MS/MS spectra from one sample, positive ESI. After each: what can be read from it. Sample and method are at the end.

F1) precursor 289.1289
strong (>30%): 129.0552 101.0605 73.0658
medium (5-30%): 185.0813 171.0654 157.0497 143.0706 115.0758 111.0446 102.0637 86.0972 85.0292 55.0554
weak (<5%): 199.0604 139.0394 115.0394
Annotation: Small ions: 129.0552 C6H9O3+, 115.0758 C6H11O2+, 111.0446 C6H7O2+, 101.0605 C5H9O2+, 86.0972 C5H12N+, 85.0292 C4H5O2+. tR 5.5 min.

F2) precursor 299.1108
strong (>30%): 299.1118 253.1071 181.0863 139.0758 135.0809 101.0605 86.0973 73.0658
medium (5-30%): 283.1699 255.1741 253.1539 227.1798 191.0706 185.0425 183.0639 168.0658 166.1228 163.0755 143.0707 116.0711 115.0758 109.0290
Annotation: Losses from the precursor: CH2O2 to 253.1071. Small ions: 135.0809 C9H11O+, 116.0711 C5H10NO2+, 115.0758 C6H11O2+, 109.0290 C6H5O2+, 101.0605 C5H9O2+, 86.0973 C5H12N+. Commonly read as 86.0973 (leucine or isoleucine immonium), though other structures fit. tR 5.5 min.

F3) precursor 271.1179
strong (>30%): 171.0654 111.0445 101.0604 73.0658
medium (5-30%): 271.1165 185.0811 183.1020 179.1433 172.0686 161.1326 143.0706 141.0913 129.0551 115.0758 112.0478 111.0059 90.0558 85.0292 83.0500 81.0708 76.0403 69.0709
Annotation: Small ions: 141.0913 C8H13O2+, 129.0551 C6H9O3+, 115.0758 C6H11O2+, 111.0445 C6H7O2+, 101.0604 C5H9O2+, 90.0558 C3H8NO2+, 85.0292 C4H5O2+, 83.0500 C5H7O+, 81.0708 C6H9+, 76.0403 C2H6NO2+. tR 5.5 min.

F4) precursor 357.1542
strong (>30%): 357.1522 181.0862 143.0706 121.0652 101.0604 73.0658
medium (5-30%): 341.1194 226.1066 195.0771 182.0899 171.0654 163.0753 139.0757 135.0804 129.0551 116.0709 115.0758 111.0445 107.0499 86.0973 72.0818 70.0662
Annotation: Small ions: 129.0551 C6H9O3+, 121.0652 C8H9O+, 116.0709 C5H10NO2+, 115.0758 C6H11O2+, 111.0445 C6H7O2+, 107.0499 C7H7O+, 101.0604 C5H9O2+, 86.0973 C5H12N+. Commonly read as 86.0973 (leucine or isoleucine immonium), though other structures fit. tR 5.5 min.

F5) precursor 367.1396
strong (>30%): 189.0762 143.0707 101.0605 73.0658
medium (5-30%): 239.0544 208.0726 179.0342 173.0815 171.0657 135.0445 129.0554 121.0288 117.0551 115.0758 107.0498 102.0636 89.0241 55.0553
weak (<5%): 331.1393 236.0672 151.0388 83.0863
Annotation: Small ions: 129.0554 C6H9O3+, 117.0551 C5H9O3+, 115.0758 C6H11O2+, 107.0498 C7H7O+, 101.0605 C5H9O2+, 89.0241 C3H5O3+. tR 5.5 min.

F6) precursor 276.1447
strong (>30%): 148.0759 [C9H10NO+] 143.0706 117.0551 [C5H9O3+]
medium (5-30%): 218.0814 200.0709 188.0711 [C11H10NO2+ (loss of CH12O4)] 158.0603 [C10H8NO+] 149.0794 146.0270 136.0763 [C8H10NO+] 126.0378 115.0757 [C6H11O2+] 114.0554 [C5H8NO2+] 101.0605 [C5H9O2+] 97.0656 [C6H9O+] 73.0658 [C4H9O+] 69.0710 [C5H9+]
weak (<5%): 171.1015 [C9H15O3+] 147.0327 86.0974 [C5H12N+] 57.0346 [C3H5O+]
Annotation: Ion formula probably C12H22NO6+. Another ion of the same compound would help confirm this. tR 5.5 min.

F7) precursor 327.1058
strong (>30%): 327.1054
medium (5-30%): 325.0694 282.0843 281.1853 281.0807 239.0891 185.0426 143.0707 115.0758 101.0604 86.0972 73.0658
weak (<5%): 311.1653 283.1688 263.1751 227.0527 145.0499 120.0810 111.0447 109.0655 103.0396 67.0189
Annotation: Small ions: 120.0810 C8H10N+, 115.0758 C6H11O2+, 111.0447 C6H7O2+, 109.0655 C7H9O+, 103.0396 C4H7O3+, 101.0604 C5H9O2+, 86.0972 C5H12N+. Commonly read as 120.0810 (phenylalanine immonium), 86.0972 (leucine or isoleucine immonium), though other structures fit. tR 5.5 min.

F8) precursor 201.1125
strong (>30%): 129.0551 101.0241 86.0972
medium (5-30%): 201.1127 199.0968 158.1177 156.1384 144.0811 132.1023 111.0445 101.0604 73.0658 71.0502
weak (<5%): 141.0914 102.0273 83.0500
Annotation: Small ions: 144.0811 C10H10N+, 132.1023 C6H14NO2+, 129.0551 C6H9O3+, 111.0445 C6H7O2+, 101.0604 C5H9O2+, 101.0241 C4H5O3+. tR 5.5 min.

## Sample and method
Species: Fusarium fujikuroi
Mass spectrometer: Q Exactive
Run details: material: culture extract; treatment: conditioned medium of R. solanacearum GMI1000 (ralsolamycin producer); medium: high-nitrogen ICI medium (60 mM NH4NO3)
Data set: Fusarium
